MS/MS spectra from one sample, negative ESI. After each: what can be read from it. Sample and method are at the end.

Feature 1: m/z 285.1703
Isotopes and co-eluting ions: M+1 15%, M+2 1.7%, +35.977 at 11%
{(175.149 0.01) [C13H19-] (241.181 0.01) [C14H25O3- loss of CO2] (285.170 1.00) [precursor]}
Which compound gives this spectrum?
The ion is C15H25O5-. A better scan would help confirm this. Retention time: 3.5 min. CE 30.

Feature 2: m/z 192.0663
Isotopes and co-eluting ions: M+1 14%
{(44.998 0.11) [CHO2-] (80.966 0.07) (91.055 0.71) [C7H7-] (96.960 0.36) (102.934 0.18) (112.937 0.36) (145.863 0.20) (147.045 0.29) [C9H7O2- loss of CH3NO] (148.077 0.25) [C9H10NO- loss of CO2] (178.027 0.08) (192.066 1.00) [precursor]}
Which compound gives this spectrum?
[M-H]- of C10H11NO3; best candidate, uncertain: N-Formyl-phenylalanine, O=CNC(Cc1ccccc1)C(=O)O. Retention time: 3.8 min. CE 30.
Possible structures for C10H11NO3 [M-H]- (probability): 0.60 N-Formyl-phenylalanine, O=CNC(Cc1ccccc1)C(=O)O | 0.05 2-(2-formamidoethyl)benzoic acid, O=CNCCc1ccccc1C(=O)O | 0.05 (1-formamido-2-phenylethyl) formate, O=CNC(Cc1ccccc1)OC=O | 0.30 something else

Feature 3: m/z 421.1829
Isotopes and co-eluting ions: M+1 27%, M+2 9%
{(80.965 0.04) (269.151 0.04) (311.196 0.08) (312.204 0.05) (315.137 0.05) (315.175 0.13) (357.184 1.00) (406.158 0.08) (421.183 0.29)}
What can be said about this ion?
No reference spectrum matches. Tentative formulas, best first: C18H33N2O5S2-, score 0.11. Retention time: 3.6 min. CE 30.

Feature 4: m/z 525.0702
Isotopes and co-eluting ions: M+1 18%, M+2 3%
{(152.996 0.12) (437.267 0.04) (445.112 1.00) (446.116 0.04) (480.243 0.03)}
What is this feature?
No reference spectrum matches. Tentative formulas, best first: C22H23O11P2-, score 0.25; C14H27N2O13P2S-, score 0.17. Retention time: 3.4 min. CE 30.

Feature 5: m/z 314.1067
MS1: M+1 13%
{(79.957 0.38) (80.965 0.07) [HO3S-] (128.035 0.02) [C5H6NO3-] (143.046 0.09) (210.088 0.02) (296.088 0.02) (314.106 1.00) [precursor]}
What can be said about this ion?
Ion formula probably C14H20NO5S-. Retention time: 3.5 min. CE 30.

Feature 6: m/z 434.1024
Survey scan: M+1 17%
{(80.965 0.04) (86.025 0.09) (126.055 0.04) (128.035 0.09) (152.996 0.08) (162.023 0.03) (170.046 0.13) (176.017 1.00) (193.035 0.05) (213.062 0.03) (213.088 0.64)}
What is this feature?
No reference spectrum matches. Tentative formulas, best first: C19H20N3O7S-, score 0.38. Retention time: 3.6 min. CE 30.

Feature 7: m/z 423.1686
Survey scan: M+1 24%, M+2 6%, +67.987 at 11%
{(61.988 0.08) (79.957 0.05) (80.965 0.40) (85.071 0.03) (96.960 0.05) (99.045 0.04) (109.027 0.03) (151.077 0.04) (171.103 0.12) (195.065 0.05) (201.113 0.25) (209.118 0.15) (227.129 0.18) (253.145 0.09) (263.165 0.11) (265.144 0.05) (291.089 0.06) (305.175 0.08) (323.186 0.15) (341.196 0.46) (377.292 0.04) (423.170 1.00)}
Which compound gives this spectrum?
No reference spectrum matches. Tentative formulas, best first: C18H31O9S-, score 0.53. Assuming C18H31O9S-: peaks explained: 341.196 C18H29O6-, 323.186 C18H27O5-, 265.144 C15H21O4-, 263.165 C16H23O3-, 253.145 C14H21O4-, 227.129 C12H19O4-, 209.118 C12H17O3-, 201.113 C10H17O4-, 195.065 C10H11O4-, 171.103 C9H15O3-, 151.077 C9H11O2-, 99.045 C5H7O2-, 96.960 HO4S-, 80.965 HO3S-. Retention time: 3.7 min. CE 30.

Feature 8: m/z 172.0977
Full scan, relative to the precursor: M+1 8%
{(128.108 0.04) (130.087 1.00) [C6H12NO2- loss of C2H2O] (172.098 0.39) [precursor]}
What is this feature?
Tentatively N-acetyl-l-leucine, CC(=O)NC(CC(C)C)C(=O)O or a related isomer (C8H15NO3, [M-H]-). Class: Carboxylic acids and derivatives. Retention time: 3.7 min. CE 30.
Possible structures for C8H15NO3 [M-H]- (probability): 0.52 N-acetyl-l-leucine, CC(=O)NC(CC(C)C)C(=O)O | 0.19 N-Acetyl-allo-isoleucine, CCC(C)C(NC(C)=O)C(=O)O | 0.29 something else

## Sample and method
Species: Mus musculus
MS platform: Thermo Orbitrap Exploris 120
Material: ileal contents
Treatment: saline control (gavage)
Dose: 0 mg/kg
Strain: C57BL/6J
Extract: 80% methanol-water
Time: 8 weeks
Title: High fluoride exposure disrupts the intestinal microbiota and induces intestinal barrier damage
